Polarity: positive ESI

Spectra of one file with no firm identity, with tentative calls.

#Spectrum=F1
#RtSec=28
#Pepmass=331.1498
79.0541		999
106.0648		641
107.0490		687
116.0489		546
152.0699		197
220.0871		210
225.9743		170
Ion C14H23N2O7+, likely [M+NH4]+ of C14H19NO7; structure open. A better scan would help confirm this. Estimated probability 0.73.
Peaks: 79.0541 = C6H7+; 106.0648 = C7H8N+; 107.0490 = C7H7O+; 116.0489 = C8H6N+; 152.0699 = C8H10NO2+

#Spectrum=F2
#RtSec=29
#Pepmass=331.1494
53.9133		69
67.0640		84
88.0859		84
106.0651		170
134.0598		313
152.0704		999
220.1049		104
Ion C14H23N2O7+, likely [M+NH4]+ of C14H19NO7; structure open. Estimated probability 0.86.
Peaks: 106.0651 = C7H8N+; 134.0598 = C8H8NO+; 152.0704 = C8H10NO2+
Candidates for C14H19NO7 [M+NH4]+, with the chance of each: Menisdaurin, N#CC=C1C=CC(O)CC1OC1OC(CO)C(O)C(O)C1O, p=16%; OCC1OC(OC2CC3C=CC4=C2C(N4)O3)C(O)C(O)C1O, p=5%; other, p=79%

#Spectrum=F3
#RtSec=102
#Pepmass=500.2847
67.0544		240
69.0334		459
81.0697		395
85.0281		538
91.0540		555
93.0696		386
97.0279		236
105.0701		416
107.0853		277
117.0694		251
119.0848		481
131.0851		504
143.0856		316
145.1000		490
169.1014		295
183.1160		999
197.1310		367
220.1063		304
Ion C25H42NO9+, likely [M+NH4]+ of C25H38O9; structure open. Estimated probability 0.88.
Peaks: 67.0544 = C5H7+; 69.0334 = C4H5O+; 81.0697 = C6H9+; 85.0281 = C4H5O2+; 91.0540 = C7H7+; 93.0696 = C7H9+; 97.0279 = C5H5O2+; 105.0701 = C8H9+; 107.0853 = C8H11+; 117.0694 = C9H9+; 119.0848 = C9H11+; 131.0851 = C10H11+; 143.0856 = C11H11+; 169.1014 = C13H13+; 183.1160 = C14H15+
Candidates for C25H38O9 [M+NH4]+, with the chance of each: 2-Glucopyranosylatractyligenin, C=C1C2CCC3C4(C)CC(OC5OC(CO)C(O)C(O)C5O)CC(C(=O)O)C4CCC3(C2)C1O, p=15%; other, p=85%

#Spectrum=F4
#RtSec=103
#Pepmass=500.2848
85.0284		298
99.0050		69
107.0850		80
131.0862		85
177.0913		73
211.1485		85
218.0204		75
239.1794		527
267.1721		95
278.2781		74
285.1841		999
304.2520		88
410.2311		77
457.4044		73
Ion C25H42NO9+, likely [M+NH4]+ of C25H38O9; structure open. Some main peaks are unassigned, so the spectrum may be mixed.

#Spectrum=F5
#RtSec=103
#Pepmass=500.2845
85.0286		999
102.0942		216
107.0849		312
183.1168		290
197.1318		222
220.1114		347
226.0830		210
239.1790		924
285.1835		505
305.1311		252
Ion formula probably C25H42NO9+. A better scan would help confirm this. Estimated probability 0.73.
Peaks: 85.0286 = C4H5O2+; 107.0849 = C8H11+; 183.1168 = C14H15+; 197.1318 = C15H17+; 220.1114 = C16H14N+; 226.0830 = C11H14O5+•; 239.1790 = C18H23+

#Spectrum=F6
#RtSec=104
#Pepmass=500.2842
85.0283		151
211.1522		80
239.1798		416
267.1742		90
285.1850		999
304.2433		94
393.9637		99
Ion C25H42NO9+, likely [M+NH4]+ of C25H38O9; structure open. Some main peaks are unassigned, so the spectrum may be mixed.

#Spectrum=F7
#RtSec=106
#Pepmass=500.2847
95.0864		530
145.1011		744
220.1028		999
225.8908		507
Composition C25H42NO9+; not identified further. A better scan would help confirm this. Some main peaks are unassigned, so the spectrum may be mixed.

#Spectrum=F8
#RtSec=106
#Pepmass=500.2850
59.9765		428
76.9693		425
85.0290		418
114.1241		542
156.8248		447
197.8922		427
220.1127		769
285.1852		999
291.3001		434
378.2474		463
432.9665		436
Ion formula probably C25H42NO9+. A better scan would help confirm this. Some main peaks are unassigned, so the spectrum may be mixed.

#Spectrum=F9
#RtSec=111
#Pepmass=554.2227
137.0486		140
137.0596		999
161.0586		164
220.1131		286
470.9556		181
Ion formula probably C26H36NO12+. Estimated probability 0.66.
Peaks: 137.0596 = C8H9O2+; 220.1131 = C16H14N+

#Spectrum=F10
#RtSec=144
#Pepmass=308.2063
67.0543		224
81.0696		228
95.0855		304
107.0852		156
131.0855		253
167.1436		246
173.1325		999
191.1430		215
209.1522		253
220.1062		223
Ion C14H30NO6+, likely [M+NH4]+ of C14H26O6; structure open. A better scan would help confirm this. Estimated probability 0.92.
Peaks: 67.0543 = C5H7+; 81.0696 = C6H9+; 95.0855 = C7H11+; 107.0852 = C8H11+; 131.0855 = C10H11+; 167.1436 = C11H19O+; 173.1325 = C13H17+; 191.1430 = C13H19O+

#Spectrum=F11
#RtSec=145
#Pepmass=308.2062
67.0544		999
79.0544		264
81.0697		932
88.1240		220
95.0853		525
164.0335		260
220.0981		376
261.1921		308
Ion C14H30NO6+, likely [M+NH4]+ of C14H26O6; structure open. A better scan would help confirm this. Estimated probability 0.92.
Peaks: 67.0544 = C5H7+; 79.0544 = C6H7+; 81.0697 = C6H9+; 95.0853 = C7H11+

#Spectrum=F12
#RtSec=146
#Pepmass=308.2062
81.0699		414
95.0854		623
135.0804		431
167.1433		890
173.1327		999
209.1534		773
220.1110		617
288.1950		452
Ion C14H30NO6+, likely [M+NH4]+ of C14H26O6; structure open. A better scan would help confirm this. Estimated probability 0.92.
Peaks: 81.0699 = C6H9+; 95.0854 = C7H11+; 135.0804 = C9H11O+; 167.1433 = C11H19O+; 173.1327 = C13H17+; 209.1534 = C13H21O2+ (CH9NO4 lost)

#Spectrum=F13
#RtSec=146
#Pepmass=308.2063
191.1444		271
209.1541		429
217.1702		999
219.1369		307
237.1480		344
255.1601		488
Ion formula probably C14H30NO6+. This ion alone may not settle the call.

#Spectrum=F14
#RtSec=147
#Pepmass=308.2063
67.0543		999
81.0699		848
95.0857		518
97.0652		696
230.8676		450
Ion C14H30NO6+, likely [M+NH4]+ of C14H26O6; structure open. A better scan would help confirm this. Estimated probability 0.92.
Peaks: 67.0543 = C5H7+; 81.0699 = C6H9+; 95.0857 = C7H11+; 97.0652 = C6H9O+

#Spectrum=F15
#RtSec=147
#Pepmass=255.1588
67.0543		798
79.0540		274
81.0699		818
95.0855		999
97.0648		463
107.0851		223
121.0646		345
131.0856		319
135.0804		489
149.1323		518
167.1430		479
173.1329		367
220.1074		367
Composition C14H23O4+; not identified further. A better scan would help confirm this. Estimated probability 0.98.
Peaks: 67.0543 = C5H7+; 79.0540 = C6H7+; 81.0699 = C6H9+; 95.0855 = C7H11+; 97.0648 = C6H9O+; 107.0851 = C8H11+; 121.0646 = C8H9O+; 131.0856 = C10H11+; 135.0804 = C9H11O+; 149.1323 = C11H17+; 167.1430 = C11H19O+ (C3H4O3 lost); 173.1329 = C13H17+ (CH6O4 lost)

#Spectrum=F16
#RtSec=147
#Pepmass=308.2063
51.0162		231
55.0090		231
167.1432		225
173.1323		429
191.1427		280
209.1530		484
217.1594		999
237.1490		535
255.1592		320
Ion formula probably C14H30NO6+. This ion alone may not settle the call. Estimated probability 0.88.
Peaks: 167.1432 = C11H19O+; 173.1323 = C13H17+; 191.1427 = C13H19O+; 209.1530 = C13H21O2+ (CH9NO4 lost); 237.1490 = C14H21O3+ (H9NO3 lost); 255.1592 = C14H23O4+ (2 H2O + NH3 lost)
